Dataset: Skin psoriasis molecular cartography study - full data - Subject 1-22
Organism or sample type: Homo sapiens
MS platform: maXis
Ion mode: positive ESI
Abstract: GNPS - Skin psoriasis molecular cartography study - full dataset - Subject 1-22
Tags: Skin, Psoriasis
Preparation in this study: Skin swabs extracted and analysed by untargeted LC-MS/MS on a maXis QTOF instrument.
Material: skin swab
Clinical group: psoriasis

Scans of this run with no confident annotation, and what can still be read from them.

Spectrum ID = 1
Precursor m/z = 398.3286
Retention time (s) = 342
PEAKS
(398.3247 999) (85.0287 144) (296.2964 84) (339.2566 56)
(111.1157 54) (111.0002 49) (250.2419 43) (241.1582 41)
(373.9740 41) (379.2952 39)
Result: Neutral losses: C3H9N to 339.2566. Low-mass fragments fit 111.1157 C8H15+, 85.0287 C4H5O2+. Formula: undetermined. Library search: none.

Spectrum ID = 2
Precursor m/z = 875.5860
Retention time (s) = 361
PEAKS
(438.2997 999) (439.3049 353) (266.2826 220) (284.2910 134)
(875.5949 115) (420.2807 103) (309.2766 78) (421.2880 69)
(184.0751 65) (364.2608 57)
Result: Best ion formula, uncertain: C42H89N2O12P2+. This ion alone may not settle the call. Estimated probability 0.76.
Fragment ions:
- 184.0751: C12H10NO+
- 266.2826: C18H36N+
- 309.2766: C20H37O2+
- 875.5949: C42H89N2O12P2+ precursor

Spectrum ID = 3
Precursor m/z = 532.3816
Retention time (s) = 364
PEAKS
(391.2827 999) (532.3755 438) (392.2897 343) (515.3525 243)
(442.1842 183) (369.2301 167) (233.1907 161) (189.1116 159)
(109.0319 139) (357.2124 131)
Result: Neutral losses: NH3 to 515.3525. Formula: undetermined. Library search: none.
